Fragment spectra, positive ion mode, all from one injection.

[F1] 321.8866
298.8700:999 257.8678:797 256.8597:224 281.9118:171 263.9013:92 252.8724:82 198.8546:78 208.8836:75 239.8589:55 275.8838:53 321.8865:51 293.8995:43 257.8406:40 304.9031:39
Reads as inorganic or metal-containing ion. Confidence 0.80. RT = 19 s

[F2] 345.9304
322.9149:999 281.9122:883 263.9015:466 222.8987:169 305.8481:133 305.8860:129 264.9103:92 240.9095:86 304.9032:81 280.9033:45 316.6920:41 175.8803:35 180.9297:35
Reads as inorganic or metal-containing ion. Confidence 0.80. RT = 281 s

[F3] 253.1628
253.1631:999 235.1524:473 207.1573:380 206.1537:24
Ion formula probably C14H22NO3+. What was isolated is the M+1 isotope of that ion. RT = 281 s

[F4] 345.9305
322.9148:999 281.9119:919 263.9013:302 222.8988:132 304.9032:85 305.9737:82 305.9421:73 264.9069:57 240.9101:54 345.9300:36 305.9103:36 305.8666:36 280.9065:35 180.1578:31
Reads as inorganic or metal-containing ion. Confidence 0.80. RT = 334 s

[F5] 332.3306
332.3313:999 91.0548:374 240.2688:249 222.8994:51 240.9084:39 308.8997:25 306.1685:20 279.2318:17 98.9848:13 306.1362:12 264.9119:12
[M]+ of C23H42N; a weak lead is Benzyl-dimethyl-tetradecylammonium, CCCCCCCCCCCCCC[N+](C)(C)Cc1ccccc1 or something close to it. Likely class: Benzene and substituted derivatives. This scan alone may not settle the call. Confidence 0.58. RT = 448 s.
Structure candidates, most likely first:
  Benzyl-dimethyl-tetradecylammonium, CCCCCCCCCCCCCC[N+](C)(C)Cc1ccccc1 as [M]+ 58%
  Piptamine(antibiotic), CCCCCCCCCCCCCCCN(C)Cc1ccccc1 as [M+H]+ 5%
  N-benzylhexadecan-1-amine, CCCCCCCCCCCCCCCCNCc1ccccc1 as [M+H]+ 3%
  none of these 34%
Assigned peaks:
  91.0548: C7H7+
  240.2688: C16H34N+ loss of C7H8
  332.3313: C23H42N+ (precursor)

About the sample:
Species: Mus musculus
MS platform: Q Exactive
Extract: methanol-water (4:1)
Method: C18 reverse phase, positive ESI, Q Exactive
Health: healthy
Material: feces
Treatment: iron-enriched diet (0.6% Fe)
Time: day 47
Study: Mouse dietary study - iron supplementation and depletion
